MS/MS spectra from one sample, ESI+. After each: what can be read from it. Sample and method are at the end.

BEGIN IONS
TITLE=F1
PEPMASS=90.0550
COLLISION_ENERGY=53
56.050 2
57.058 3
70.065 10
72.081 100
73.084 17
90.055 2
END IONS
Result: The ion is C3H8NO2+. Some main peaks are unassigned, so the spectrum may be mixed. Retention time: 21.7 min.

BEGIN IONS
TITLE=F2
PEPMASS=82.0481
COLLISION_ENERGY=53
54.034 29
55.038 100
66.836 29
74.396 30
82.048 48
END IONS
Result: The ion is C4H5N2+. The selected precursor is its M+1 isotope peak. Retention time: 21.8 min.

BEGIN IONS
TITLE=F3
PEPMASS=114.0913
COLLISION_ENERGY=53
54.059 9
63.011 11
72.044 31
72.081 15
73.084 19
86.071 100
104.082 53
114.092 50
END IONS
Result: Tentative composition C6H12NO+. The spectrum may be mixed. Retention time: 21.8 min.

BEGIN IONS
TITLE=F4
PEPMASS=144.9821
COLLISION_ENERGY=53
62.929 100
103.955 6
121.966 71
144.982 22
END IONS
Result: Reads as inorganic or metal-containing ion. (p = 0.80). Retention time: 21.8 min.

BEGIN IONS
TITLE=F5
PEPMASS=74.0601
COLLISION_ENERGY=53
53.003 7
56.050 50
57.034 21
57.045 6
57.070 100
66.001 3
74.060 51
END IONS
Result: The ion is C3H8NO+. This scan alone may not settle the call. The spectrum may be mixed. Retention time: 21.8 min.

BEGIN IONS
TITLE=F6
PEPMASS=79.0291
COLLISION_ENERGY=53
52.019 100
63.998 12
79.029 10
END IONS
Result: Ion C4H3N2+, likely [M+H]+ of C4H2N2; structure open. (p = 0.93). Retention time: 21.8 min.
Fragment ions: 79.029 C4H3N2+ precursor | 52.019 C3H2N+ loss of HCN
Structure candidates for C4H2N2 [M+H]+, most likely first: 0.37 fumaronitrile, N#CC=CC#N | 0.63 not listed

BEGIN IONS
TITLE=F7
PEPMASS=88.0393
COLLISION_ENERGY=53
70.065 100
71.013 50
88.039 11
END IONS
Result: The ion is C3H6NO2+. The spectrum may be mixed. Retention time: 21.8 min.

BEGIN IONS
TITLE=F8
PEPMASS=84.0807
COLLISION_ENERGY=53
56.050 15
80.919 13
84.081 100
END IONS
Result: The ion is C5H10N+. This scan alone may not settle the call. (p = 0.98) The spectrum may be mixed. Retention time: 21.8 min.
Fragment ions: 84.081 C5H10N+ precursor | 56.050 C3H6N+ loss of C2H4

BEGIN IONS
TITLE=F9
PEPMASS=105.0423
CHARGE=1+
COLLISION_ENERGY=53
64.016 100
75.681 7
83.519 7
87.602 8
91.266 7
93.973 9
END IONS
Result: The ion is C4H6N2Na+. Another ion of the same compound would help confirm this. (p = 0.98). Retention time: 21.9 min.
Fragment ions: 64.016 C2H3NNa+ loss of C2H3N

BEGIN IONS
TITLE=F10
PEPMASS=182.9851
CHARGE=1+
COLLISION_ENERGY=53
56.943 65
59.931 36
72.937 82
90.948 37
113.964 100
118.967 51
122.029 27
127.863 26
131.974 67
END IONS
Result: Reads as inorganic or metal-containing ion. (p = 0.80). Retention time: 21.9 min.

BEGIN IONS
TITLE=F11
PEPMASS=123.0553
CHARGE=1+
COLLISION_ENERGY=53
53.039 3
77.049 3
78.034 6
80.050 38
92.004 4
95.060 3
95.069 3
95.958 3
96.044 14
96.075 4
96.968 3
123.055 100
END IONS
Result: Likely Nicotinamide, NC(=O)c1cccnc1 (C6H6N2O, [M+H]+). (p = 0.87). Retention time: 21.9 min.
Fragment ions: 123.055 C6H7N2O+ precursor | 96.044 C5H6NO+ loss of HCN | 95.060 C5H7N2+ loss of CO | 80.050 C5H6N+ loss of HNCO | 78.034 C5H4N+ loss of CH3NO | 53.039 C4H5+ loss of C2H2N2O
Structure candidates for C6H6N2O [M+H]+, most likely first: 0.87 Nicotinamide, NC(=O)c1cccnc1 | 0.04 Isonicotinamide, NC(=O)c1ccncc1 | 0.09 not listed

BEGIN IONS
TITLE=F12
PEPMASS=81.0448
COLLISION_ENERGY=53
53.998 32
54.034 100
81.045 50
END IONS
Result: Ion C4H5N2+, likely [M+H]+ of C4H4N2; structure open. (p = 0.71). Retention time: 21.9 min.
Fragment ions: 81.045 C4H5N2+ precursor | 54.034 C3H4N+ loss of HCN
Structure candidates for C4H4N2 [M+H]+, most likely first: 0.34 Pyrimidine, c1cncnc1 | 0.11 Pyrazine, c1cnccn1 | 0.05 Pyridazine, c1ccnnc1 | 0.50 not listed

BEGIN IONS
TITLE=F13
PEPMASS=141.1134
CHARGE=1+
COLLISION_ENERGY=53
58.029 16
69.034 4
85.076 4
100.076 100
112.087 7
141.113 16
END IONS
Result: The ion is C6H13N4+. Retention time: 21.9 min.

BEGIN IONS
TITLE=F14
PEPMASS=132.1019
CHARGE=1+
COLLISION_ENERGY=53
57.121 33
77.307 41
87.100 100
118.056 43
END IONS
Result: The ion is C6H14NO2+. This scan alone may not settle the call. Some main peaks are unassigned, so the spectrum may be mixed. Retention time: 21.9 min.

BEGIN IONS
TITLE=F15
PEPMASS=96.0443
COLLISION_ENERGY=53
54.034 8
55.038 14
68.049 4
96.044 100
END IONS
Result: The ion is C5H6NO+. May be an in-source fragment. The spectrum may be mixed. Retention time: 21.9 min.

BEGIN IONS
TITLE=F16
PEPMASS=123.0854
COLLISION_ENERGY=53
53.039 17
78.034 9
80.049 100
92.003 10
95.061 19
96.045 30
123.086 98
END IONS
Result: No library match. No formula scored well. The spectrum may be mixed. Retention time: 21.9 min.

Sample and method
MS platform: Thermo Q Exactive Orbitrap
Run type: pooled QC
This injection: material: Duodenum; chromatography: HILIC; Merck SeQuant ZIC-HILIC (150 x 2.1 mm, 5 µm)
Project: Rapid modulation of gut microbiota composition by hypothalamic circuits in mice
